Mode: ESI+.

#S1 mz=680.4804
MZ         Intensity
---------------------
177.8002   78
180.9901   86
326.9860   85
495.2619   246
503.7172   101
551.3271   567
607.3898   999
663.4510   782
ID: Likely Tris(2,4-di-tert-butylphenyl)phosphate, CC(C)(C)c1ccc(OP(=O)(Oc2ccc(C(C)(C)C)cc2C(C)(C)C)Oc2ccc(C(C)(C)C)cc2C(C)(C)C)c(C(C)(C)C)c1 (C42H63O4P, [M+NH4]+). Likely class: Organic phosphoric acids and derivatives.
Chance of each structure for C42H63O4P [M+NH4]+: Tris(2,4-di-tert-butylphenyl)phosphate, CC(C)(C)c1ccc(OP(=O)(Oc2ccc(C(C)(C)C)cc2C(C)(C)C)Oc2ccc(C(C)(C)C)cc2C(C)(C)C)c(C(C)(C)C)c1 0.71; tris(3,5-ditert-butylphenyl) phosphate, CC(C)(C)c1cc(OP(=O)(Oc2cc(C(C)(C)C)cc(C(C)(C)C)c2)Oc2cc(C(C)(C)C)cc(C(C)(C)C)c2)cc(C(C)(C)C)c1 0.04; something else 0.25
Peaks: m/z 495.2619 C30H40O4P+; m/z 551.3271 C34H48O4P+; m/z 607.3898 C38H56O4P+ loss of C4H11N; m/z 663.4510 C42H64O4P+ loss of NH3

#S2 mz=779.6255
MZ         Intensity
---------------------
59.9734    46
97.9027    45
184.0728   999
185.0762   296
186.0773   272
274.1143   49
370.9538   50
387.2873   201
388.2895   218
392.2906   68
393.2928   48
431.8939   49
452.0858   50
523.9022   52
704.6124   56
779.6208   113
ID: Best ion formula, uncertain: C42H88N2O8P+.
Peaks: m/z 184.0728 C5H15NO4P+; m/z 387.2873 C25H39O3+; m/z 392.2906 C20H43NO4P+; m/z 779.6208 precursor

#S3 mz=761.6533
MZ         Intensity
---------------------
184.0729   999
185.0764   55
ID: Ion C43H90N2O6P+, likely [M+H]+ of C43H89N2O6P; structure open.
Peaks: m/z 184.0729 C5H15NO4P+

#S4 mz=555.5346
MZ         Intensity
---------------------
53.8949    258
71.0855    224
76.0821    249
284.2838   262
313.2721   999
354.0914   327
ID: Best ion formula, uncertain: C35H71O4+.
Peaks: m/z 71.0855 C5H11+; m/z 313.2721 C19H37O3+

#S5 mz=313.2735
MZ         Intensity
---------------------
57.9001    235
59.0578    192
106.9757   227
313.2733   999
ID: Best ion formula, uncertain: C19H37O3+. Possibly formed in the source.

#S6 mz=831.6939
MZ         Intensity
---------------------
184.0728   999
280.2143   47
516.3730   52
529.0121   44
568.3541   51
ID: Ion C47H96N2O7P+, likely [M+H]+ of C47H95N2O7P; structure open.
Peaks: m/z 184.0728 C5H15NO4P+

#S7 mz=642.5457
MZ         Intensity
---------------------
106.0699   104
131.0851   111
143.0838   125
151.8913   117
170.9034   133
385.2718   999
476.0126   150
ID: Best ion formula, uncertain: C41H72NO4+.
Peaks: m/z 131.0851 C10H11+; m/z 385.2718 C25H37O3+

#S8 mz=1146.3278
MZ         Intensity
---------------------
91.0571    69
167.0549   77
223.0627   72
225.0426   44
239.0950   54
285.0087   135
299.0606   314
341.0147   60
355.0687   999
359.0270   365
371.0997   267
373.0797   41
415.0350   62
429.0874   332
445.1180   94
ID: Reads as siloxane background ion.

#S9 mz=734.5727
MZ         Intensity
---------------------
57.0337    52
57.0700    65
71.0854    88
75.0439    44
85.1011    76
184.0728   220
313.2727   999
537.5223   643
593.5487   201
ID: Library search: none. Formula candidates: C47H76NO5+ (100% of fragment height); C40H81NO8P+ (100% of fragment height). Top candidate: [M+NH4]+ of C47H72O5. Under C47H76NO5+: assigned ions: 537.5223 C35H69O3+, 313.2727 C19H37O3+, 85.1011 C6H13+, 75.0439 C3H7O2+, 71.0854 C5H11+, 57.0700 C4H9+, 57.0337 C3H5O+.

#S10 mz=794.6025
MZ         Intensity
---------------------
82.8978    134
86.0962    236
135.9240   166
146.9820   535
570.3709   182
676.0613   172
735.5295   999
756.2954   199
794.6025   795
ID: Probably PC O-36:2, C44H86NO7P, as [M+Na]+.
Peaks: m/z 86.0962 C5H12N+; m/z 146.9820 C2H5NaO4P+; m/z 735.5295 C41H77NaO7P+ loss of C3H9N; m/z 794.6025 precursor

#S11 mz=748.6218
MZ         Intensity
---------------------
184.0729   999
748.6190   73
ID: Probably PC O-34:0, C42H86NO7P, as [M+H]+.
Peaks: m/z 184.0729 C5H15NO4P+; m/z 748.6190 precursor

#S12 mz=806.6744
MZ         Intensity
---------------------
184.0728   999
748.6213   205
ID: Ion C44H93N3O7P+, likely [M+NH4]+ of C44H89N2O7P; structure open.
Chance of each structure for C44H89N2O7P [M+NH4]+: CCCCCCCCCCCCCCCCCC(=O)NC(COC(=O)CCCCCCCCCCCCCCCCC)COP(=O)([O-])OCC[N+](C)(C)C 0.30; something else 0.70
Peaks: m/z 184.0728 C5H15NO4P+; m/z 748.6213 C42H87NO7P+ loss of C2H6N2

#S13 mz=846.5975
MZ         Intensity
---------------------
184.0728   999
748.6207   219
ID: Best ion formula, uncertain: C49H85NO8P+.
Peaks: m/z 184.0728 C5H15NO4P+; m/z 748.6207 C49H82NO4+ loss of H3PO4

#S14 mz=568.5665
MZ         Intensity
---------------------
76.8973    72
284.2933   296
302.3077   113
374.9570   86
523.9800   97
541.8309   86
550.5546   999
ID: Probably Cer 36:0;O2, C36H73NO3, as [M+H]+.
Peaks: m/z 284.2933 C18H38NO+; m/z 550.5546 C36H72NO2+ loss of H2O

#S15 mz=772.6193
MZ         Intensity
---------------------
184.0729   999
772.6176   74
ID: Ion C44H87NO7P+, likely [M+H]+ of C44H86NO7P; structure open.
Peaks: m/z 184.0729 C5H15NO4P+; m/z 772.6176 precursor

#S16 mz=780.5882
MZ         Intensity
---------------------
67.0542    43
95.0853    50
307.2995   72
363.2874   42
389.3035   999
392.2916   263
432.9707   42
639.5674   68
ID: Tentatively the lipid PE O-40:5 (C45H82NO7P, [M+H]+).
Peaks: m/z 67.0542 C5H7+; m/z 95.0853 C7H11+; m/z 307.2995 C21H39O+; m/z 363.2874 C23H39O3+; m/z 389.3035 C25H41O3+; m/z 392.2916 C20H43NO4P+; m/z 639.5674 C43H75O3+

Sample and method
Organism: Homo sapiens
Acquired on: Thermo Q Exactive Orbitrap
Study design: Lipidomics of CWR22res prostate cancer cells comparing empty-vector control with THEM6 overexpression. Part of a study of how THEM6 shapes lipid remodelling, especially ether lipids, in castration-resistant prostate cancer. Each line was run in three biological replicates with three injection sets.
This injection: strain: CWR22res; material: prostate cancer cells; extract: butanol-methanol 1:1; genotype: empty vector control; condition: CWR22res_EV
Title: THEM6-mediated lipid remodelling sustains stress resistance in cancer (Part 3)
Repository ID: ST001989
